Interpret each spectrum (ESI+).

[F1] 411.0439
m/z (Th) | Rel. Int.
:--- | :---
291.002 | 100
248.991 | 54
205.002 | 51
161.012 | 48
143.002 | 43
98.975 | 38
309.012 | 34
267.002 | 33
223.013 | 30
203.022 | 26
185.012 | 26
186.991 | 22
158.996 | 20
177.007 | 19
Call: Precursor loses C6H10O5 to 248.991. No formula scored well. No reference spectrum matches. tR 0.4 min.

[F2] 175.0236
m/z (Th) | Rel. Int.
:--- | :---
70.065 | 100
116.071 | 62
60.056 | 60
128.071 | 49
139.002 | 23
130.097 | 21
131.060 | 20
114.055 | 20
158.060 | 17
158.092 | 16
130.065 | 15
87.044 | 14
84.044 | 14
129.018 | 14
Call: Precursor loses 2 H2O to 139.002, CH2O2 to 129.018. By mass alone: 87.044 C4H7O2+. No formula scored well. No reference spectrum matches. tR 0.4 min.

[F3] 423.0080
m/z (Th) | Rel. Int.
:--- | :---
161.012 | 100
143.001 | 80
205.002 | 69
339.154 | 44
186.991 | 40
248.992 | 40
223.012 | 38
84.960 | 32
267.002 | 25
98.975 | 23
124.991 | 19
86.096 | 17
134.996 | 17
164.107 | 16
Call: Likely metal adduct ion. Estimated probability 0.62. tR 0.4 min.

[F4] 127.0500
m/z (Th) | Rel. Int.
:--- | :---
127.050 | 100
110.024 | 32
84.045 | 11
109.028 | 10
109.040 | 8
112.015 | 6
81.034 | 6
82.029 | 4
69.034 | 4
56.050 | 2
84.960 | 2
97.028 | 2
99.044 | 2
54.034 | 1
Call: Likely Thymine, Cc1cnc(O)nc1O (C5H6N2O2, [M+H]+). Estimated probability 0.86. tR 0.5 min.
Possible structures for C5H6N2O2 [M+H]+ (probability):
- 0.86 Thymine, Cc1cnc(O)nc1O
- 0.14 other
Annotated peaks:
- 54.034 = C3H4N+ loss of C2H3NO2
- 56.050 = C3H6N+ loss of C2HNO2
- 69.034 = C4H5O+ loss of CH2N2O
- 82.029 = C4H4NO+ loss of CH3NO
- 84.045 = C4H6NO+ loss of HNCO
- 109.040 = C5H5N2O+ loss of H2O
- 110.024 = C5H4NO2+ loss of NH3
- 127.050 = precursor

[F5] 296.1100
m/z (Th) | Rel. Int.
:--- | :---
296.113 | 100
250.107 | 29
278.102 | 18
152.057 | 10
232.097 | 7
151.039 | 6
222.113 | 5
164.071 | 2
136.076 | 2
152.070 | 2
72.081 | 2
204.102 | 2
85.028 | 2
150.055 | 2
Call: By mass alone: 136.076 C8H10NO+, 85.028 C4H5O2+, 72.081 C4H10N+. No formula scored well. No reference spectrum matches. tR 0.5 min.

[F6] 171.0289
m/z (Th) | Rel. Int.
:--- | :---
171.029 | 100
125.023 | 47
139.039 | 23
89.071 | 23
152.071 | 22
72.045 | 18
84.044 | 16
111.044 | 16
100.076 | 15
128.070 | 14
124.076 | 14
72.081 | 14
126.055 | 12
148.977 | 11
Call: Precursor loses CH2O2 to 125.023. By mass alone: 139.039 C7H7O3+, 125.023 C6H5O3+, 111.044 C6H7O2+. No formula scored well. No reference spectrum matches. tR 0.5 min.

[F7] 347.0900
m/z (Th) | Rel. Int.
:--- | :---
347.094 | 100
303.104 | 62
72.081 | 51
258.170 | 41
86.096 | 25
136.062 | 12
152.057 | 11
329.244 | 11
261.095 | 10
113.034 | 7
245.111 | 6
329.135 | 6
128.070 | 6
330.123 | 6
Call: By mass alone: 136.062 C5H6N5+, 128.070 C6H10NO2+, 113.034 C4H5N2O2+, 86.096 C5H12N+, 72.081 C4H10N+. No formula scored well. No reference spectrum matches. tR 0.5 min.

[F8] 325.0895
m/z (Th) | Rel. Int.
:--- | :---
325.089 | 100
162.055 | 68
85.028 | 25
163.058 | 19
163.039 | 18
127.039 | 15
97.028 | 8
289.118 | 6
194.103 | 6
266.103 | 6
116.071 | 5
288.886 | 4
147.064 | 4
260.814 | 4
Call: Tentative composition C13H18NaO8+. Another ion of the same compound would help confirm this. tR 0.5 min.

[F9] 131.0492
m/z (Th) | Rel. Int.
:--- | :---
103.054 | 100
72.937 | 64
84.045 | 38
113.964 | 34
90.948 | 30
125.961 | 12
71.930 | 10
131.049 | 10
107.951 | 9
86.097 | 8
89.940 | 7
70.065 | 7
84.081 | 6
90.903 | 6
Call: Composition C9H7O+; not identified further. Much of the strong signal is not assigned to this ion. tR 0.5 min.

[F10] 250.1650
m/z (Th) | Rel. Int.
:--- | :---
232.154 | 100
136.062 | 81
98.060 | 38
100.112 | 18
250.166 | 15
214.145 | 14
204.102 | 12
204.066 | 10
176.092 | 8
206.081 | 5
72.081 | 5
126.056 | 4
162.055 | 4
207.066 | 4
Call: C11H24NO5+; most likely C11H23NO5 as [M+H]+. No structure assigned. Estimated probability 0.79. tR 0.5 min.
Annotated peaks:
- 72.081 = C4H10N+ loss of C7H14O5
- 98.060 = C5H8NO+ loss of C6H16O4
- 100.112 = C6H14N+ loss of C5H10O5
- 126.056 = C6H8NO2+ loss of C5H16O3
- 176.092 = C7H14NO4+ loss of C4H10O
- 214.145 = C11H20NO3+ loss of 2 H2O
- 232.154 = C11H22NO4+ loss of H2O
- 250.166 = precursor

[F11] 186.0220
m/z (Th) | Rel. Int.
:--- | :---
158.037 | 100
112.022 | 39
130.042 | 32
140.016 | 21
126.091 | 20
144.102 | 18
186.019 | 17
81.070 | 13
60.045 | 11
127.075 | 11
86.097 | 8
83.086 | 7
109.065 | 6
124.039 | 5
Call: Precursor loses CH2O2 to 140.016, C2H2O3 to 112.022. By mass alone: 124.039 C6H6NO2+, 60.045 C2H6NO+. No formula scored well. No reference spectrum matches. tR 0.5 min.

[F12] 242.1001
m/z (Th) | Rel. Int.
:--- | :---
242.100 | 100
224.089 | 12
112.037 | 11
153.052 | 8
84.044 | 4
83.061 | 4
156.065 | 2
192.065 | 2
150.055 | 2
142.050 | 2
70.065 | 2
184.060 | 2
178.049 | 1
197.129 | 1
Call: Likely pantothenic acid, CC(C)(CO)C(O)C(=O)NCCC(=O)O (C9H17NO5, [M+Na]+). Likely class: Organooxygen compounds. Estimated probability 0.84. tR 0.5 min.
Possible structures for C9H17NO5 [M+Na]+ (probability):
- 0.84 pantothenic acid, CC(C)(CO)C(O)C(=O)NCCC(=O)O
- 0.16 other
Annotated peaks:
- 70.065 = C4H8N+ loss of C5H9NaO5
- 84.044 = C4H6NO+ loss of C5H11NaO4
- 112.037 = C3H7NNaO2+ loss of C6H10O3
- 142.050 = C6H8NO3+ loss of C3H9NaO2
- 150.055 = C8H8NO2+ loss of CH9NaO3
- 153.052 = C6H10NaO3+ loss of C3H7NO2
- 156.065 = C7H10NO3+ loss of C2H7NaO2
- 224.089 = C9H15NNaO4+ loss of H2O
- 242.100 = precursor

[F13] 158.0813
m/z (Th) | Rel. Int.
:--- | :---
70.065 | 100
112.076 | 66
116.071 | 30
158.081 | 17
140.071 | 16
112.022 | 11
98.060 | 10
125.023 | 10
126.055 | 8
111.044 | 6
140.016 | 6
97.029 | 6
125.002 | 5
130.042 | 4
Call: Likely N-acetylproline, CC(=O)N1CCCC1C(=O)O (C7H11NO3, [M+H]+). Likely class: Carboxylic acids and derivatives. Estimated probability 0.79. tR 0.5 min.
Possible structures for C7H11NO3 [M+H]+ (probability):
- 0.79 N-acetylproline, CC(=O)N1CCCC1C(=O)O
- 0.21 other
Annotated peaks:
- 70.065 = C4H8N+ pyrrolinium (proline/pyrrolidine immonium)
- 97.029 = C5H5O2+ loss of C2H7NO
- 98.060 = C5H8NO+ loss of C2H4O2
- 111.044 = C6H7O2+ loss of CH5NO
- 112.076 = C6H10NO+ loss of CH2O2
- 116.071 = C5H10NO2+ loss of C2H2O
- 126.055 = C6H8NO2+ loss of CH4O
- 140.071 = C7H10NO2+ loss of H2O
- 158.081 = precursor

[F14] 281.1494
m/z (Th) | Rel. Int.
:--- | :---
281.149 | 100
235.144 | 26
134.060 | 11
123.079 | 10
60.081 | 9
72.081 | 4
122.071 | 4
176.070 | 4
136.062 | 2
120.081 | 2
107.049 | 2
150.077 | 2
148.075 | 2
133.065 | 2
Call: Tentative composition C14H21N2O4+. Likely class: Carboxylic acids and derivatives. Estimated probability 0.78. tR 0.5 min.
Possible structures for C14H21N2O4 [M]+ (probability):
- 0.19 C[N+](C)(C)CC(=O)NC(Cc1ccc(O)cc1)C(=O)O
- 0.81 other
Annotated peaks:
- 60.081 = C3H10N+
- 72.081 = C4H10N+
- 107.049 = C7H7O+ loss of C7H14N2O3
- 120.081 = C8H10N+ loss of C6H11NO4
- 133.065 = C9H9O+ loss of C5H12N2O3
- 134.060 = C8H8NO+ loss of C6H13NO3
- 148.075 = C9H10NO+ loss of C5H11NO3
- 176.070 = C10H10NO2+ loss of C4H11NO2
- 235.144 = C13H19N2O2+ loss of CH2O2
- 281.149 = precursor

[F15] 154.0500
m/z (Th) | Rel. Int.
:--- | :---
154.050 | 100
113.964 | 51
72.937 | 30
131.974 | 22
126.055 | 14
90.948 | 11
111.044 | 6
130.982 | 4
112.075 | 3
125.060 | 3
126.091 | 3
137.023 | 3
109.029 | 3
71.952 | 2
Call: Tentative composition C7H8NO3+. This scan alone may not settle the call. tR 0.6 min.

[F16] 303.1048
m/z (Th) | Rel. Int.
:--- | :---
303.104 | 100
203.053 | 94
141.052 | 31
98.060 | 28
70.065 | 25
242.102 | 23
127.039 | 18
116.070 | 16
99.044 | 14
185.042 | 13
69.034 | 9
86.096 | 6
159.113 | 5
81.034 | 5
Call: Precursor loses C6H10O5 to 141.052. By mass alone: 127.039 C6H7O3+, 116.070 C5H10NO2+, 99.044 C5H7O2+, 98.060 C5H8NO+, 86.096 C5H12N+, 81.034 C5H5O+, 70.065 C4H8N+, 69.034 C4H5O+. No formula scored well. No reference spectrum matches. tR 0.6 min.

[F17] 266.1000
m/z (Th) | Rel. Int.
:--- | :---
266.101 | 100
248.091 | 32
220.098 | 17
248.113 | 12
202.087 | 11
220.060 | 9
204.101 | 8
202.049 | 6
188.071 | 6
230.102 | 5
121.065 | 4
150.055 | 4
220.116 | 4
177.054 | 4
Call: C13H16NO5+; most likely C13H15NO5 as [M+H]+. No structure assigned. Estimated probability 0.71. tR 0.6 min.
Annotated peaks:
- 121.065 = C8H9O+ loss of C5H7NO4
- 150.055 = C8H8NO2+ loss of C5H8O3
- 177.054 = C10H9O3+ loss of C3H7NO2
- 188.071 = C11H10NO2+ loss of C2H6O3
- 202.049 = C11H8NO3+ loss of C2H8O2
- 202.087 = C12H12NO2+ loss of CH2O2 + H2O
- 204.101 = C12H14NO2+ loss of CH2O3
- 220.060 = C11H10NO4+ loss of C2H6O
- 248.091 = C13H14NO4+ loss of H2O
- 266.101 = precursor

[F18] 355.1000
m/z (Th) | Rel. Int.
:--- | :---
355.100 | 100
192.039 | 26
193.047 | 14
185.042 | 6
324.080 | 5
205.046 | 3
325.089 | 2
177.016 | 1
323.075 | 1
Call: [M+Na]+ of C14H20O9; a weak lead is Leonuriside A, COc1cc(O)cc(OC)c1OC1OC(CO)C(O)C(O)C1O or something close to it. Likely class: Organooxygen compounds. Estimated probability 0.52. tR 0.6 min.
Possible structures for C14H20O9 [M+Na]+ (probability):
- 0.32 Leonuriside A, COc1cc(O)cc(OC)c1OC1OC(CO)C(O)C(O)C1O
- 0.16 Koaburaside, COc1cc(OC2OC(CO)C(O)C(O)C2O)cc(OC)c1O
- 0.52 other
Annotated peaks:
- 177.016 = C7H6NaO4+ loss of C7H14O5
- 185.042 = C6H10NaO5+ loss of C8H10O4
- 192.039 = C8H9NaO4+•
- 193.047 = C8H10NaO4+ loss of C6H10O5
- 205.046 = C9H10NaO4+ loss of C5H10O5
- 324.080 = C13H17NaO8+•
- 325.089 = C13H18NaO8+ loss of CH2O
- 355.100 = precursor

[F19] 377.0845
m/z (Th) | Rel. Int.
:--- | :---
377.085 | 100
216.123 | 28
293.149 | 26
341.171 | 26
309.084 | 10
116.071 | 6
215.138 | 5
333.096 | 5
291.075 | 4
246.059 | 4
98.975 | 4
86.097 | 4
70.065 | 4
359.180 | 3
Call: By mass alone: 116.071 C5H10NO2+, 86.097 C5H12N+, 70.065 C4H8N+. No formula scored well. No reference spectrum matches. tR 0.6 min.

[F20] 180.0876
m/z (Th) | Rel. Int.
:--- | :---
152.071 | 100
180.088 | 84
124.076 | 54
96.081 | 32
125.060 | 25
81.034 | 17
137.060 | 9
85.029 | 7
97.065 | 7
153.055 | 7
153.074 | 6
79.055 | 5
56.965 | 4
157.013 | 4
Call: Tentative composition C7H10N5O+. This scan alone may not settle the call. tR 0.6 min.

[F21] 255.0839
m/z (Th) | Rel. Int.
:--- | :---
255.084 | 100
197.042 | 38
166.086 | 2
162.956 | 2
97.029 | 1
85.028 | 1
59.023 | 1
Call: Tentative composition C10H16NaO6+. Estimated probability 0.71. tR 0.6 min.
Annotated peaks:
- 197.042 = C7H10NaO5+ loss of C3H6O
- 255.084 = precursor

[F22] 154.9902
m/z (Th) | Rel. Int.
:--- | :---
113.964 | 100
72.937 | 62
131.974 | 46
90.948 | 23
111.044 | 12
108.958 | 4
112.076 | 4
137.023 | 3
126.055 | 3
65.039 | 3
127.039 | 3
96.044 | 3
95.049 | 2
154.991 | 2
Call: Likely inorganic or metal-containing ion. Estimated probability 0.80. tR 0.6 min.

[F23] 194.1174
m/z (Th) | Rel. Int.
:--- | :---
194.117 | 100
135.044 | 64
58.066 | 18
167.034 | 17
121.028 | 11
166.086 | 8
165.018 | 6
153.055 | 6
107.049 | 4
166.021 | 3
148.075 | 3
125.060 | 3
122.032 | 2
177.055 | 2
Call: C11H16NO2+; most likely C11H15NO2 as [M+H]+. No structure assigned. Estimated probability 0.90. tR 0.6 min.
Possible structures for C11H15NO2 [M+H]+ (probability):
- 0.07 Butyl 4-aminobenzoate, CCCCOC(=O)c1ccc(N)cc1
- 0.03 1,3-Benzodioxolylbutanamine, CCC(N)Cc1ccc2c(c1)OCO2
- 0.90 other
Annotated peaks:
- 58.066 = C3H8N+ loss of C8H8O2
- 107.049 = C7H7O+ loss of C4H9NO
- 121.028 = C7H5O2+ loss of C4H11N
- 135.044 = C8H7O2+ loss of C3H9N
- 148.075 = C9H10NO+ loss of C2H6O
- 166.086 = C9H12NO2+ loss of C2H4
- 194.117 = precursor

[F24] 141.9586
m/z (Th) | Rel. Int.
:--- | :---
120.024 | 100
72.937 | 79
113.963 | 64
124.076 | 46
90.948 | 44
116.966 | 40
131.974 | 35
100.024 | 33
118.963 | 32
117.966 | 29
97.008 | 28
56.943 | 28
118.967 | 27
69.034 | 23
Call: Likely iron adduct ion: FeC3H4NO2+. Estimated probability 0.97. tR 0.6 min.

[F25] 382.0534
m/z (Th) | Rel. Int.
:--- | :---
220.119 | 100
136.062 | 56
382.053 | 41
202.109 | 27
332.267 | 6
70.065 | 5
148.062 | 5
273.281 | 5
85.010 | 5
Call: By mass alone: 148.062 C6H6N5+, 136.062 C5H6N5+, 70.065 C4H8N+. Ranked ion formulas (unconfirmed): C11H14N5NaO7P+ (80% of fragment height). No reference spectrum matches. tR 0.6 min.

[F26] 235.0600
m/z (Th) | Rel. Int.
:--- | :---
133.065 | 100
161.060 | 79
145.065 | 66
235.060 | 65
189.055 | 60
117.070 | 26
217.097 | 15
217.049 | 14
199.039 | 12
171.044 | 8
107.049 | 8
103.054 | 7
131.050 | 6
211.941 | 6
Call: C12H11O5+; most likely C12H10O5 as [M+H]+. No structure assigned. Estimated probability 0.85. tR 0.7 min.
Annotated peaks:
- 103.054 = C8H7+ loss of C4H4O5
- 107.049 = C7H7O+ loss of C5H4O4
- 117.070 = C9H9+ loss of C3H2O5
- 131.050 = C9H7O+ loss of C3H4O4
- 133.065 = C9H9O+ loss of C3H2O4
- 145.065 = C10H9O+ loss of C2H2O4
- 161.060 = C10H9O2+ loss of C2H2O3
- 171.044 = C11H7O2+ loss of CH2O2 + H2O
- 189.055 = C11H9O3+ loss of CH2O2
- 199.039 = C12H7O3+ loss of 2 H2O
- 217.049 = C12H9O4+ loss of H2O
- 235.060 = precursor

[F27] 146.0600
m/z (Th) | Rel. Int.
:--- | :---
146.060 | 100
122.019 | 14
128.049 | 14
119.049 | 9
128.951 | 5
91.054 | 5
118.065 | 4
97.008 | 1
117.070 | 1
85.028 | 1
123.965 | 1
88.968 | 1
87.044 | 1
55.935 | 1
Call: Composition C9H8NO+; not identified further. Estimated probability 1.00. tR 0.7 min.
Annotated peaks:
- 91.054 = C7H7+ loss of C2HNO
- 118.065 = C8H8N+ loss of CO
- 119.049 = C8H7O+ loss of HCN
- 128.049 = C9H6N+ loss of H2O
- 146.060 = precursor

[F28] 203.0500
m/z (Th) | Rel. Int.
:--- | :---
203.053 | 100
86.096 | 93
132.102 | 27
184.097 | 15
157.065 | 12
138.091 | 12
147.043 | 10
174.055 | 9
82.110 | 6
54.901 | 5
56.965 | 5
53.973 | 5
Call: No formula scored well. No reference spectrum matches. tR 0.7 min.

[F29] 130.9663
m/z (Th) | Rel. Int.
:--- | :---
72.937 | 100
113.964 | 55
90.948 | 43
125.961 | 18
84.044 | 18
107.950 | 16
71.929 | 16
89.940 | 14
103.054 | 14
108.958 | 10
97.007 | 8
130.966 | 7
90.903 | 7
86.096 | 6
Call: Likely inorganic or metal-containing ion. Estimated probability 0.80. tR 0.7 min.

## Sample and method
Source given for the study: C57BL/6N
Instrument: Q Exactive
Preparation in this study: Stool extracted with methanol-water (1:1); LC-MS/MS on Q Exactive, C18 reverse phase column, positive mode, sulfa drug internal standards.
Extract: methanol-water (1:1)
Time: post stress
Latitude and longitude as deposited: 42.06 N, 87.67 W
Material: rodent bedding
Method: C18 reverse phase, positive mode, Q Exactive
Data set: ONR Primary - Stool
Keywords: sleep, GNPS, ONR, Stool, Metabolomics
